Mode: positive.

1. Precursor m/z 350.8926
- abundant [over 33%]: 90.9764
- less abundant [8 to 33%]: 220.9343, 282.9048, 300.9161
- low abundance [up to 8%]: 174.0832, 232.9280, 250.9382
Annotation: Reads as inorganic or metal-containing ion. Elutes at 33 s.

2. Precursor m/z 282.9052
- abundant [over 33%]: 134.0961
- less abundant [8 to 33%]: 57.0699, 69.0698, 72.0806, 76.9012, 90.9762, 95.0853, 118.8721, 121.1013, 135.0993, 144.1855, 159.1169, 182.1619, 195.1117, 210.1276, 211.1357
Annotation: Small ions: 72.0806 C4H10N+, 69.0698 C5H9+, 57.0699 C4H9+. Formula: undetermined. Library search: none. Elutes at 33 s.

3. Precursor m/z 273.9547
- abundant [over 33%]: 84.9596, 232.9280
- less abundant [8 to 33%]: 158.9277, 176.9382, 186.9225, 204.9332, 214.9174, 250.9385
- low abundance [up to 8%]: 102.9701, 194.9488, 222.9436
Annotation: Reads as inorganic or metal-containing ion. Elutes at 31 s.

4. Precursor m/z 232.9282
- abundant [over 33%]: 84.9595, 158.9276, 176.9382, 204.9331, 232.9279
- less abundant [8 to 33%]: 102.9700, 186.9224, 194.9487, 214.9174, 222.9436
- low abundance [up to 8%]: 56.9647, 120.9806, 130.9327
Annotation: Reads as inorganic or metal-containing ion. Elutes at 29 s.

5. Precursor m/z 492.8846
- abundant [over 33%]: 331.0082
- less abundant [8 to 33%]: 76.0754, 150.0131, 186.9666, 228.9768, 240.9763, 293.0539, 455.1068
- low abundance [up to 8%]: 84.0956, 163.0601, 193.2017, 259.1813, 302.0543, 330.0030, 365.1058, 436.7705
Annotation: Small ions: 163.0601 C6H11O5+, 76.0754 C3H10NO+. Formula: undetermined. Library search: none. Elutes at 36 s.

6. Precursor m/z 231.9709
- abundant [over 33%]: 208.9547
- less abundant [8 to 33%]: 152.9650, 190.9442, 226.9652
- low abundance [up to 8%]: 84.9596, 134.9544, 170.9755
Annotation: Reads as inorganic or metal-containing ion. Elutes at 29 s.

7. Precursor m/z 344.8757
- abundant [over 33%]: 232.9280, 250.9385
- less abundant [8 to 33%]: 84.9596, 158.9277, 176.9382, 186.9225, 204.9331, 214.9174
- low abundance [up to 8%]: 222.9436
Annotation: Reads as inorganic or metal-containing ion. Elutes at 30 s.

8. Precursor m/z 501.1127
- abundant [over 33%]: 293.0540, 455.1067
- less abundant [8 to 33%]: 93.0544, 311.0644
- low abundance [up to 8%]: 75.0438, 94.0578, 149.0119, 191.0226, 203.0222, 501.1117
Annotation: Precursor loses CH2O2 to 455.1067. Small ions: 93.0544 C3H9O3+. Formula: undetermined. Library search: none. Elutes at 39 s.

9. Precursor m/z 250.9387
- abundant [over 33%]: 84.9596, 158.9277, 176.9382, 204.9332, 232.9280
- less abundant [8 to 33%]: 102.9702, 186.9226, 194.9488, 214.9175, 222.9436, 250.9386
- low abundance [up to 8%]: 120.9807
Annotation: Reads as inorganic or metal-containing ion. Elutes at 31 s.

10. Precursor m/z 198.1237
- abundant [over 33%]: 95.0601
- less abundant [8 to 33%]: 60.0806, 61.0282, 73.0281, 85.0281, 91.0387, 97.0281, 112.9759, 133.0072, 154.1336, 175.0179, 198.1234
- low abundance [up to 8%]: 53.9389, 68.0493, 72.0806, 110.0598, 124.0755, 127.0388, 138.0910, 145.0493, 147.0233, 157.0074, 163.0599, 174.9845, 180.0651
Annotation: Precursor loses CO2 to 154.1336. [M+H]+ of C9H15N3O2, probably Hercynine, C[N+](C)(C)C(Cc1cnc[nH]1)C(=O)[O-]. Elutes at 36 s.
Possible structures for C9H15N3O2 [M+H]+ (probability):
  Hercynine, C[N+](C)(C)C(Cc1cnc[nH]1)C(=O)[O-] 0.71
  something else 0.29

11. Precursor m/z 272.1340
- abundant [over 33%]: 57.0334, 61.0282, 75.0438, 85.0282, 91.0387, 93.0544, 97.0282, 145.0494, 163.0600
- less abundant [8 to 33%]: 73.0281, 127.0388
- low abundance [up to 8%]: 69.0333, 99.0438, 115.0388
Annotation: [M+NH4]+ of C9H18O8; a weak lead is 2-(alpha-galactosyl)glycerol, OCC(CO)OC1OC(CO)C(O)C(O)C1O or something close to it. Class: Glycerolipids. Elutes at 39 s.
Possible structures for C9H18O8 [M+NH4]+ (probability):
  2-(alpha-galactosyl)glycerol, OCC(CO)OC1OC(CO)C(O)C(O)C1O 0.62
  OCC(O)COC1OC(CO)C(O)C(O)C1O 0.19
  something else 0.19

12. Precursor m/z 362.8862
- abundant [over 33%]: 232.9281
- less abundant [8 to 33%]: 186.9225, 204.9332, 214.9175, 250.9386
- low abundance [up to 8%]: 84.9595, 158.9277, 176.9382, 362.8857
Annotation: Reads as inorganic or metal-containing ion. Elutes at 30 s.

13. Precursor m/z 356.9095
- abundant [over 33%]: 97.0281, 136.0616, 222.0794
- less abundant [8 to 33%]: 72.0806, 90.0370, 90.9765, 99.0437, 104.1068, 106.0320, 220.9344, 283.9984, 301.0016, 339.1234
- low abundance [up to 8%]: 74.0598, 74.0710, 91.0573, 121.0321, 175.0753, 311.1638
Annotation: Small ions: 136.0616 C5H6N5+, 104.1068 C5H14NO+, 99.0437 C5H7O2+, 97.0281 C5H5O2+, 74.0710 C2H8N3+, 74.0598 C3H8NO+, 72.0806 C4H10N+. Often a marker: 136.0616 (protonated adenine); isomers are possible. Formula: undetermined. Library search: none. Elutes at 35 s.

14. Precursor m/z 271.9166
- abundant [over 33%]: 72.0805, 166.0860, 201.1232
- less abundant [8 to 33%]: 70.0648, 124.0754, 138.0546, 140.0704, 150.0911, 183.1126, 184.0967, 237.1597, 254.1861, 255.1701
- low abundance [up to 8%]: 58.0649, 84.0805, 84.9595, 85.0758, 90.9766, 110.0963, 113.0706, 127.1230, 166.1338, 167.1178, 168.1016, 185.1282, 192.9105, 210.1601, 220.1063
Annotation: Reads as inorganic or metal-containing ion. This scan alone may not settle the call. Elutes at 32 s.

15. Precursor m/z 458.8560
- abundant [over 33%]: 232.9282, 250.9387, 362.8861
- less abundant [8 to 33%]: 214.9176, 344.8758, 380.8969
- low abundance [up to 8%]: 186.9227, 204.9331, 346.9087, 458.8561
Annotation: Reads as inorganic or metal-containing ion. Elutes at 30 s.

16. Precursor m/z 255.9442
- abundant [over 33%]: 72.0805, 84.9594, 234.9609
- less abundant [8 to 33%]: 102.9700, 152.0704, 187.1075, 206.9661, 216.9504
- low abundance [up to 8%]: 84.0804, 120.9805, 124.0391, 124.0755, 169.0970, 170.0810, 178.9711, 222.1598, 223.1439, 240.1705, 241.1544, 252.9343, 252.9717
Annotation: Reads as inorganic or metal-containing ion. This scan alone may not settle the call. Elutes at 31 s.

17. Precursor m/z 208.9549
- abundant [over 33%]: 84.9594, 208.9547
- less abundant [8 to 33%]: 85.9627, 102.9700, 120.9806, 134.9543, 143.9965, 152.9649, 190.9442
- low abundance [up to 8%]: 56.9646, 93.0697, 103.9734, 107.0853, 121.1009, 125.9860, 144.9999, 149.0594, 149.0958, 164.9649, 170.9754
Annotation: Reads as inorganic or metal-containing ion. Elutes at 29 s.

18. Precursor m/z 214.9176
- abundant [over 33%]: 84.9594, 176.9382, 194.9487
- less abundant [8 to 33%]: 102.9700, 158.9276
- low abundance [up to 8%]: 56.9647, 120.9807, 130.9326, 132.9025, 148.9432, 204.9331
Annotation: Reads as inorganic or metal-containing ion. Elutes at 29 s.

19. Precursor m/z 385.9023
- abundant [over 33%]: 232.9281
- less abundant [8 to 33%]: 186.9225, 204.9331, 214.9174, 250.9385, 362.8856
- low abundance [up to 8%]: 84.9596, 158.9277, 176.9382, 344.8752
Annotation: Reads as inorganic or metal-containing ion. Elutes at 30 s.

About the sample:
Acquired on: Orbitrap Fusion Lumos
Study design: Interlaboratory comparison of LC-MS analysis of marine dissolved organic matter and algal (Synechococcus) extracts. Samples are algal extract (A), marine DOM matrix (M) and mixtures of the two at different ratios, run in replicates alongside blanks and a QC mix.
Material: algal extract
Method: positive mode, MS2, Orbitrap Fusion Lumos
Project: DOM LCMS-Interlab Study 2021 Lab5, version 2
